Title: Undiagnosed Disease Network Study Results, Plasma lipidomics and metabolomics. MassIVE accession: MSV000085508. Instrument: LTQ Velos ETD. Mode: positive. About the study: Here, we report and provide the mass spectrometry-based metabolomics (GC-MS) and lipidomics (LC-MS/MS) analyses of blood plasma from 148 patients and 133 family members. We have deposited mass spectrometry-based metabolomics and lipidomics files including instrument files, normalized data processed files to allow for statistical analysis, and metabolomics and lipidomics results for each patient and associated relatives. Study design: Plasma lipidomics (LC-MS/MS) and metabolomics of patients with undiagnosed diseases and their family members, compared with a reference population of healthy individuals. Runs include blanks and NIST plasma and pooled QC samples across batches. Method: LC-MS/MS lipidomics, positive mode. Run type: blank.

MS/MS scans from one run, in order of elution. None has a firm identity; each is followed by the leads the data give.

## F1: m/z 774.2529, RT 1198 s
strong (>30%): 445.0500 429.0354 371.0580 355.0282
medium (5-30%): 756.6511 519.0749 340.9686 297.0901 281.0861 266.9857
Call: Reads as siloxane background ion. A better scan would help confirm this.

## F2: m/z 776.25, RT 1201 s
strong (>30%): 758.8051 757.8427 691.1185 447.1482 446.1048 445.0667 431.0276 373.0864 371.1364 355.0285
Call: Reads as siloxane background ion. A better scan would help confirm this.

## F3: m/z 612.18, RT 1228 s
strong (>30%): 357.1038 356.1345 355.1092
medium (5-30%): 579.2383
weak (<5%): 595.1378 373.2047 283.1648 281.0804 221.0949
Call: Reads as siloxane background ion. A better scan would help confirm this.

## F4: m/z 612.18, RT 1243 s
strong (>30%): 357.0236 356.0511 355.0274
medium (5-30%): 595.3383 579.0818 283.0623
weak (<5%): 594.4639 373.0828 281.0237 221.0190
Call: Reads as siloxane background ion. A better scan would help confirm this.

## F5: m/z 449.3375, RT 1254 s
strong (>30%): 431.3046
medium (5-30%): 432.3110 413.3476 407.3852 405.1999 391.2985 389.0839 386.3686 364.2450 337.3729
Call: Formula: undetermined. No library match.

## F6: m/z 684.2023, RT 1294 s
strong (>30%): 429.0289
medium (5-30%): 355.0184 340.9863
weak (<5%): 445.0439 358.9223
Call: Reads as siloxane background ion. A better scan would help confirm this.

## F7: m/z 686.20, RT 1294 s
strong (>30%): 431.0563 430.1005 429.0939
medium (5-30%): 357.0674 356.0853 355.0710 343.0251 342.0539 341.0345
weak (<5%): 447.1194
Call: Reads as siloxane background ion. A better scan would help confirm this.

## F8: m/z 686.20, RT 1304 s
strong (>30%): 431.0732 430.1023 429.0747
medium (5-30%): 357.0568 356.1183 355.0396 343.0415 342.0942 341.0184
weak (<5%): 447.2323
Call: Reads as siloxane background ion. A better scan would help confirm this.

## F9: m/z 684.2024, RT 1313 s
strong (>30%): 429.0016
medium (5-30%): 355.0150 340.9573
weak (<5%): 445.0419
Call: Reads as siloxane background ion. A better scan would help confirm this.

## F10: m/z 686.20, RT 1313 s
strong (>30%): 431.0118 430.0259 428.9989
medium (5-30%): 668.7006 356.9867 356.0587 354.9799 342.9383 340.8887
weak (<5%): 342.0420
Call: Reads as siloxane background ion. A better scan would help confirm this.

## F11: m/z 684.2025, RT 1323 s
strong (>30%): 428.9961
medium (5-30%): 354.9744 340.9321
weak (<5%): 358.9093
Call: Reads as siloxane background ion. A better scan would help confirm this.

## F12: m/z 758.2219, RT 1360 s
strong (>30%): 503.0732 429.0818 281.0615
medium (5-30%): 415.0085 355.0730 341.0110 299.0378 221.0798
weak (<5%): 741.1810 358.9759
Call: Reads as siloxane background ion. A better scan would help confirm this.

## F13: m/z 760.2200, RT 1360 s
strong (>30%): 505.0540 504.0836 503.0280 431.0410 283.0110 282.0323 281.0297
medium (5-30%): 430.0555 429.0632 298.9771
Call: Reads as siloxane background ion. A better scan would help confirm this.

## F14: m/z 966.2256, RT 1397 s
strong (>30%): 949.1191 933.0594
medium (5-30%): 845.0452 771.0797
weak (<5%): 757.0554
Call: Reads as siloxane background ion. A better scan would help confirm this.

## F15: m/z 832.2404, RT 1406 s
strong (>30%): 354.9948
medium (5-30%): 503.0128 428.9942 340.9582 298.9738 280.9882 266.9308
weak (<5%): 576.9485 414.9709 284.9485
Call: Reads as siloxane background ion. A better scan would help confirm this.

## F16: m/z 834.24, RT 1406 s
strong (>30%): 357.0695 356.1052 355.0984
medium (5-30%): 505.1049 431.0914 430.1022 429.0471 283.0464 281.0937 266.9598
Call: Reads as siloxane background ion. A better scan would help confirm this.

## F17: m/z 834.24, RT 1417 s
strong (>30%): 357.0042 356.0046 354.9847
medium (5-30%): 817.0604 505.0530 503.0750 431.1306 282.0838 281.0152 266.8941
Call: Reads as siloxane background ion. A better scan would help confirm this.

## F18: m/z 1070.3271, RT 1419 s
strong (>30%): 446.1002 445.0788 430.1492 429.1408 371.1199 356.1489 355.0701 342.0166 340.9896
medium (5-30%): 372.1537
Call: Reads as siloxane background ion. A better scan would help confirm this.

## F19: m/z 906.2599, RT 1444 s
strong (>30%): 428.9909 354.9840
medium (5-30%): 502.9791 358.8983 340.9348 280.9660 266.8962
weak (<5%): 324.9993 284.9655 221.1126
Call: Reads as siloxane background ion. A better scan would help confirm this.

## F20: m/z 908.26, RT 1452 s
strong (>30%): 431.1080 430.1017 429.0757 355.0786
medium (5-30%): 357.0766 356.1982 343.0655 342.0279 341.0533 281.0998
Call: Reads as siloxane background ion. A better scan would help confirm this.

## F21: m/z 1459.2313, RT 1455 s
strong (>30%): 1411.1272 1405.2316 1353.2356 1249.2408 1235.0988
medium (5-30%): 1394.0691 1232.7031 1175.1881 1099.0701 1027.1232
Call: Formula: undetermined. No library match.

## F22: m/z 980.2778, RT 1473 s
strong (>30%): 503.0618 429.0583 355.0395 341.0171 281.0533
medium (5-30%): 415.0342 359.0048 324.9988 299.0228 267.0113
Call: Reads as siloxane background ion. A better scan would help confirm this.

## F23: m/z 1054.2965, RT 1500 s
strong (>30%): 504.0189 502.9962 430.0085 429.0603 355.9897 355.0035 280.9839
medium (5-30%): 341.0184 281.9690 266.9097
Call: Reads as siloxane background ion. A better scan would help confirm this.

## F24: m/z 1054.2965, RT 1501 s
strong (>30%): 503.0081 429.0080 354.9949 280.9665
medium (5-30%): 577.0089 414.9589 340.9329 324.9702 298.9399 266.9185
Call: Reads as siloxane background ion. A better scan would help confirm this.

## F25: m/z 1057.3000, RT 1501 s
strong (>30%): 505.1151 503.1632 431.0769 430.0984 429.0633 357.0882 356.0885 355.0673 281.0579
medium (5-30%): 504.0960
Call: Reads as siloxane background ion. A better scan would help confirm this.

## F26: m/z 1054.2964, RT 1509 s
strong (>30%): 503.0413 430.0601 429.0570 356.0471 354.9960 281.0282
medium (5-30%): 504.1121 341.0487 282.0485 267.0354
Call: Reads as siloxane background ion. A better scan would help confirm this.

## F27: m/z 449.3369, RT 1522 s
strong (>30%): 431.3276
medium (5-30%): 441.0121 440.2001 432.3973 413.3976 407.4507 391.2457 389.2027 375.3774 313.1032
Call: Formula: undetermined. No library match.

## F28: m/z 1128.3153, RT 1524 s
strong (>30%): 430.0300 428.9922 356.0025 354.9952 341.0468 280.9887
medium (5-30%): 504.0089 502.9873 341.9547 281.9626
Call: Reads as siloxane background ion. A better scan would help confirm this.

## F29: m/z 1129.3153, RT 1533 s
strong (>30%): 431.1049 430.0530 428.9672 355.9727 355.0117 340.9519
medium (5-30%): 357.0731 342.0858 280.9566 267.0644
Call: Reads as siloxane background ion. A better scan would help confirm this.

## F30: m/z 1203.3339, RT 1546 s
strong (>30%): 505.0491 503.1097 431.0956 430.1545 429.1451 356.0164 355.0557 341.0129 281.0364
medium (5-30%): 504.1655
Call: Reads as siloxane background ion. A better scan would help confirm this.
